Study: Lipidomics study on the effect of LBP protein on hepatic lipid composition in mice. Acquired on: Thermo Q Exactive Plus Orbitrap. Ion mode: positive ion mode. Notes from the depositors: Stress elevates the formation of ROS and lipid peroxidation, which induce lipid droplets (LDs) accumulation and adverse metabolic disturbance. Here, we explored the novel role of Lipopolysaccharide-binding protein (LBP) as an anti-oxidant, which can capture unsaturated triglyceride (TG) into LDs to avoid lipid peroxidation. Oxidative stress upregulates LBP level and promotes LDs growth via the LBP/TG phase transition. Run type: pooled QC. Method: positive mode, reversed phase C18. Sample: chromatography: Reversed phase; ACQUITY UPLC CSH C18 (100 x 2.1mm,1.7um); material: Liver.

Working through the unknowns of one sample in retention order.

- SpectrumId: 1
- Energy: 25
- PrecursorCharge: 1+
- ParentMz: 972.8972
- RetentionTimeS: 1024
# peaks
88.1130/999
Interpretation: Best ion formula, uncertain: C62H118NO6+. This scan alone may not settle the call. Estimated probability 0.71.

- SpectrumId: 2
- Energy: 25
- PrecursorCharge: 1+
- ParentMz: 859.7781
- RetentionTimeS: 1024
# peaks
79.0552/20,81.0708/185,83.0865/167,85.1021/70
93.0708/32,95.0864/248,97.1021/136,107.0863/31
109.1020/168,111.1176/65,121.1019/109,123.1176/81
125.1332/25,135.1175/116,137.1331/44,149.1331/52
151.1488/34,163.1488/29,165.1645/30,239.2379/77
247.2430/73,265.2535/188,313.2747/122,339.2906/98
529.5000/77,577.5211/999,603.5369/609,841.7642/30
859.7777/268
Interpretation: The ion is C55H103O6+.

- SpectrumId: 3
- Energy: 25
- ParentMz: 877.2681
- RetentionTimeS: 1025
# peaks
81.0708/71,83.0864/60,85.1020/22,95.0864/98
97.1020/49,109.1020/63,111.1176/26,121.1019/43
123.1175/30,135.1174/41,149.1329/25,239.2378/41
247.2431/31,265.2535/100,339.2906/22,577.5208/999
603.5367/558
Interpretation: Small ions: 109.1020 C8H13+, 95.0864 C7H11+, 83.0864 C6H11+, 81.0708 C6H9+.

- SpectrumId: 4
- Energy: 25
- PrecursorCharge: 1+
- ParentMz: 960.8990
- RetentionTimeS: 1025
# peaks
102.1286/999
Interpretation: Best ion formula, uncertain: C61H118NO6+. This scan alone may not settle the call. Estimated probability 0.80.

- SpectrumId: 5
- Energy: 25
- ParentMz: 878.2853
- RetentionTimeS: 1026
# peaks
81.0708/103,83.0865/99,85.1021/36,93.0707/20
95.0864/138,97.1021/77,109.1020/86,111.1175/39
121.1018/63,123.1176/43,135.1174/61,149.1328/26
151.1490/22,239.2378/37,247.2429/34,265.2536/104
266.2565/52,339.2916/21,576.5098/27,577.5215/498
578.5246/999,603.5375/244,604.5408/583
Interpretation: Small ions: 135.1174 C10H15+, 109.1020 C8H13+, 97.1021 C7H13+, 95.0864 C7H11+, 83.0865 C6H11+, 81.0708 C6H9+. The spectrum may be mixed.

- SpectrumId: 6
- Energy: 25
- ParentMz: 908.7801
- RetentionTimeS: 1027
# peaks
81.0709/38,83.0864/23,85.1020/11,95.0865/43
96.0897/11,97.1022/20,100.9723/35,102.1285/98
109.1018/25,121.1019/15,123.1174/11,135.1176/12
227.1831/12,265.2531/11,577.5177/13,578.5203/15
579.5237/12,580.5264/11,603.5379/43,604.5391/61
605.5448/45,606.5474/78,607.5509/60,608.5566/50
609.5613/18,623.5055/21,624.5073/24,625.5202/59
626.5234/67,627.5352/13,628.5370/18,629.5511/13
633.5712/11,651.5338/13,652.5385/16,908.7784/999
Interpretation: The ion is C57H104NaO6+. What was isolated is the M+1 isotope of that ion. The spectrum may be mixed.

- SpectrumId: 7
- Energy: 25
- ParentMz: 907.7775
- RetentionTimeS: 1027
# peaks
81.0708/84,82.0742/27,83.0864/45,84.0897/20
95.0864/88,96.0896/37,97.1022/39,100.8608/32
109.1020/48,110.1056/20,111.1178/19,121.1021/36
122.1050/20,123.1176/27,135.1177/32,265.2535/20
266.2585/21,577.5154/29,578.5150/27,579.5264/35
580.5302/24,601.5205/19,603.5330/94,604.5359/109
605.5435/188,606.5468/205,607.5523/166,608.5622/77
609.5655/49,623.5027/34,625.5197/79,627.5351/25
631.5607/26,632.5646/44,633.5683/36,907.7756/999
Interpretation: The ion is C57H104NaO6+. This scan alone may not settle the call.

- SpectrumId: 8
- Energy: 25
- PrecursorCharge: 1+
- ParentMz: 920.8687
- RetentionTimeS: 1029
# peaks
81.0708/50 C6H9+,83.0865/23,88.1130/999,93.0709/24
95.0864/58 C7H11+,109.1020/35,121.1019/27,123.1172/20
264.2695/40,575.5053/215,577.5200/41,599.5062/21
623.5068/47,647.5048/55
Interpretation: Best ion formula, uncertain: C58H114NO6+. Estimated probability 0.80.

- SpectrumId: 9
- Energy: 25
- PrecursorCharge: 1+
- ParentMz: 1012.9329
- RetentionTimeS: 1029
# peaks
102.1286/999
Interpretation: Best ion formula, uncertain: C65H122NO6+. This scan alone may not settle the call. Estimated probability 0.86.

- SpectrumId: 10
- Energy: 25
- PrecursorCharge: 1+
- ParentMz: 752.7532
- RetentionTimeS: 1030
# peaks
81.0708/272 C6H9+,83.0865/454 C6H11+,85.1021/287 C6H13+,88.1131/41
95.0864/549 C7H11+,97.1021/562 C7H13+,99.1174/29,103.0760/31
107.0859/27,109.1021/324 C8H13+,111.1177/263 C8H15+,121.1017/36
123.1177/208 C9H15+,125.1332/181 C9H17+,135.1174/57 C10H15+,137.1328/130 C10H17+
139.1490/62 C10H19+,149.1331/44 C11H17+,151.1489/50 C11H19+,163.1488/32
165.1645/44 C12H21+,181.1597/25,219.2116/154 C16H27+,221.2268/72
237.2221/260,239.2379/999,241.2532/27,255.2328/264
257.2484/826,275.2575/29,453.3587/155,479.3752/213
479.4828/44,497.4968/117 C32H65O3+,577.5190/137,735.7239/65
Interpretation: Likely formula C48H94O4 ([M+NH4]+, ion C48H98NO4+). Estimated probability 0.75.
Structure candidates for C48H94O4 [M+NH4]+, most likely first: 16-hexadecanoyloxyhexadecyl hexadecanoate, CCCCCCCCCCCCCCCC(=O)OCCCCCCCCCCCCCCCCOC(=O)CCCCCCCCCCCCCCC, p=0.18; 1,2-O,O-dihexadecanoyl-1,2-hexadecanediol, CCCCCCCCCCCCCCCC(=O)OCC(CCCCCCCCCCCCCC)OC(=O)CCCCCCCCCCCCCCC, p=0.09; other, p=0.73

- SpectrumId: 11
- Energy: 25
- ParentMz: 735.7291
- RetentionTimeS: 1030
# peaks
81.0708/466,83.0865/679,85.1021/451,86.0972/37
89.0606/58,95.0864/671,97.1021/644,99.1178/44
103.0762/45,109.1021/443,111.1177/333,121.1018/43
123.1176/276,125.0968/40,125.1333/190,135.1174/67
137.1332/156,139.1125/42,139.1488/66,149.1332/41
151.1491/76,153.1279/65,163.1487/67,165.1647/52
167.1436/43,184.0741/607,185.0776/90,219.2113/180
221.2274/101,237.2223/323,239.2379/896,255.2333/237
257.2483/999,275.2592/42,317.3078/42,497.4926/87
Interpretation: Small ions: 165.1647 C12H21+, 151.1491 C11H19+, 139.1488 C10H19+, 137.1332 C10H17+, 135.1174 C10H15+, 125.1333 C9H17+, 123.1176 C9H15+, 111.1177 C8H15+, 109.1021 C8H13+, 97.1021 C7H13+, 95.0864 C7H11+, 89.0606 C4H9O2+, 85.1021 C6H13+, 83.0865 C6H11+, 81.0708 C6H9+.

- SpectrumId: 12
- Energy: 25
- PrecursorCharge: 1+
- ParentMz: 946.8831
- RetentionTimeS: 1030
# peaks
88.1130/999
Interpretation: Best ion formula, uncertain: C60H116NO6+. Likely class: Glycerolipids. This scan alone may not settle the call. Estimated probability 0.82.

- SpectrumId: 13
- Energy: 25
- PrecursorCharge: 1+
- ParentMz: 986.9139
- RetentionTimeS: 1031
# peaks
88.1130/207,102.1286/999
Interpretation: Best ion formula, uncertain: C63H120NO6+. Estimated probability 0.83.

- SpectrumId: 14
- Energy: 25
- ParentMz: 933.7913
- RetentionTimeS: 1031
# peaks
79.0553/6 C6H7+,81.0708/15 C6H9+,83.0868/8 C6H11+,85.1023/6 C6H13+
93.0707/8 C7H9+,95.0863/17 C7H11+,97.1021/8 C7H13+,102.1283/8
109.1020/12 C8H13+,121.1019/11,135.1177/7 C10H15+,149.1336/5 C11H17+
265.2539/7 C18H33O+,577.5215/23,580.5308/6,599.5040/28 C37H68NaO4+
603.5367/5 C37H72NaO4+,605.5494/15,607.5536/8,608.5651/6
627.5353/35 C39H72NaO4+,629.5525/29 C39H74NaO4+,630.5487/9,631.5567/16
632.5652/11,633.5692/10,649.5195/37 C41H70NaO4+,651.5355/55 C41H72NaO4+
653.5540/6,655.5698/14,677.5511/30 C43H74NaO4+,933.7913/999 precursor
Interpretation: Best ion formula, uncertain: C59H106NaO6+.

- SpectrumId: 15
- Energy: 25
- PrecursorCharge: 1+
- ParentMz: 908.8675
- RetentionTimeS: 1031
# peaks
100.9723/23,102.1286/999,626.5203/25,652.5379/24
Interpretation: Best ion formula, uncertain: C57H114NO6+. Estimated probability 0.66.
